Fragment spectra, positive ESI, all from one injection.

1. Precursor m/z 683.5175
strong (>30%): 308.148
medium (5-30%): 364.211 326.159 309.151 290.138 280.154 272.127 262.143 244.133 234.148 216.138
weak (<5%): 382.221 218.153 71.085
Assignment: Ion formula probably C38H71N2O8+. Estimated probability 0.58. Observed at 9.7 min.

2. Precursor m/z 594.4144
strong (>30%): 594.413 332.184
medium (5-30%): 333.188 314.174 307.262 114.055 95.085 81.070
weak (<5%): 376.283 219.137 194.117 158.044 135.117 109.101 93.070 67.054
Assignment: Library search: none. Ranked ion formulas (unconfirmed): C37H56NO5+ (95% of fragment height). By mass alone: 135.117 C10H15+, 114.055 C5H8NO2+, 95.085 C7H11+, 81.070 C6H9+, 67.054 C5H7+. Observed at 9.7 min.

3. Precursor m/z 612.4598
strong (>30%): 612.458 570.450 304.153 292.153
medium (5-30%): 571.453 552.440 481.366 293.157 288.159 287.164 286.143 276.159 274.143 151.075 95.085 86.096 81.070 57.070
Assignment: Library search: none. Ranked ion formulas (unconfirmed): C38H62NO5+ (90% of fragment height). Neutral losses: C2H2O to 570.450, C2H4O2 to 552.440. By mass alone: 95.085 C7H11+, 86.096 C5H12N+, 81.070 C6H9+, 57.070 C4H9+. Observed at 9.7 min.

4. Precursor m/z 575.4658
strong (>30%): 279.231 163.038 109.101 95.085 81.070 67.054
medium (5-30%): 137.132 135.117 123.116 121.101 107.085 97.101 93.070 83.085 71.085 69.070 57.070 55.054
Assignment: Ion formula probably C36H63O5+. This scan alone may not settle the call. Estimated probability 0.84. Observed at 9.7 min.

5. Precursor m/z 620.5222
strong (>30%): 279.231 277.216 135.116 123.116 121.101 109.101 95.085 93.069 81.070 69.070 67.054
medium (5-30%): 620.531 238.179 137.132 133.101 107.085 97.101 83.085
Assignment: Likely formula C38H66O5 ([M+NH4]+, ion C38H70NO5+). Estimated probability 0.76. Observed at 9.8 min.

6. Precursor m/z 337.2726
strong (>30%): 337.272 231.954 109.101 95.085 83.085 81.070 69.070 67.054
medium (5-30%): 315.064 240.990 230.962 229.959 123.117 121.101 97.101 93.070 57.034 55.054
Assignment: Probably MG 18:2, C21H38O4, as [M+H-H2O]+. Estimated probability 0.73. Observed at 9.8 min.

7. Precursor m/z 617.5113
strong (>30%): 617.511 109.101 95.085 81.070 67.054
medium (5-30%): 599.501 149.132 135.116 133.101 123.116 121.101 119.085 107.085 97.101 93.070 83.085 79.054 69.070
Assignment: Ion formula probably C39H69O5+. Estimated probability 0.70. Observed at 9.8 min.

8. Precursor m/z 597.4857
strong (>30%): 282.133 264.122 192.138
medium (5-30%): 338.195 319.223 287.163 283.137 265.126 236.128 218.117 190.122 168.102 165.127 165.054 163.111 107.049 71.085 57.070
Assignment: Ion formula C39H65O4+; adduct and structure open. This scan alone may not settle the call. Much of the strong signal is not assigned to this ion. Observed at 9.8 min.

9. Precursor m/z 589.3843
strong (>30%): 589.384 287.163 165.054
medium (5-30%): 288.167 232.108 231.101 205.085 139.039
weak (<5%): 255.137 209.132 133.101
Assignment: Likely formula C36H54O5 ([M+Na]+, ion C36H54NaO5+). This ion alone may not settle the call. Estimated probability 0.73. Observed at 9.8 min.

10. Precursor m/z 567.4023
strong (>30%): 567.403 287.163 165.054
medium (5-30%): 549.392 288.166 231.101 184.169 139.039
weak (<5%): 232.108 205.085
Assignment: Likely formula C36H54O5 ([M+H]+, ion C36H55O5+). Estimated probability 0.79. Observed at 9.8 min.

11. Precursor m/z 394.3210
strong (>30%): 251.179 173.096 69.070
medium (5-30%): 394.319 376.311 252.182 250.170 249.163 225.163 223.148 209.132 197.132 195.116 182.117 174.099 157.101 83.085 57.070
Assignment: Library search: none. No formula scored well. Neutral losses: H2O to 376.311. By mass alone: 157.101 C12H13+, 83.085 C6H11+, 69.070 C5H9+, 57.070 C4H9+. Observed at 9.8 min.

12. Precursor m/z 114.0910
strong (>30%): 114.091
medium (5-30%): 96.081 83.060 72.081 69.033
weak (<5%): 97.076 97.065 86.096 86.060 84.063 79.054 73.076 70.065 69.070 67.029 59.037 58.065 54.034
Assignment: Likely formula C6H11NO ([M+H]+, ion C6H12NO+). Estimated probability 0.80. Observed at 9.8 min.
Structure candidates for C6H11NO [M+H]+, most likely first: Caprolactam, OC1=NCCCCC1 (0.41); 3-iminohexan-2-one, CCCC(=N)C(C)=O (0.04); something else (0.55)

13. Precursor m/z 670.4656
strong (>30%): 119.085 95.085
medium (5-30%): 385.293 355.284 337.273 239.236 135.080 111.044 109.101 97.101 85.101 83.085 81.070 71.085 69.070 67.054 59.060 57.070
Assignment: Likely formula C40H60O7 ([M+NH4]+, ion C40H64NO7+). This scan alone may not settle the call. Estimated probability 0.72. Observed at 9.8 min.

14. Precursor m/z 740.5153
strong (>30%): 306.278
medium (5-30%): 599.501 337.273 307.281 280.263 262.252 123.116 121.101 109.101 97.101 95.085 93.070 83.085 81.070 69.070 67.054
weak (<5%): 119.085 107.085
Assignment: Probably PE 34:1, C39H76NO8P, as [M+Na]+. This ion alone may not settle the call. Estimated probability 0.76. Observed at 9.8 min.

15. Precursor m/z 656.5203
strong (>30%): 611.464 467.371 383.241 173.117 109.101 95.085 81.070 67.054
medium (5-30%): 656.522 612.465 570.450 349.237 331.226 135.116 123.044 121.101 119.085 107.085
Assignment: Ion formula probably C41H70NO5+. This spectrum alone may not be enough to confirm it. Estimated probability 0.54. Observed at 9.8 min.

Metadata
Organism: Alternaria
Acquired on: Q Exactive
Material: fungal culture extract
Method: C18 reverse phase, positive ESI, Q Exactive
Time: 3 weeks
Extract: ethyl acetate
Dataset: Chemical and Genetic Fungal Diversity
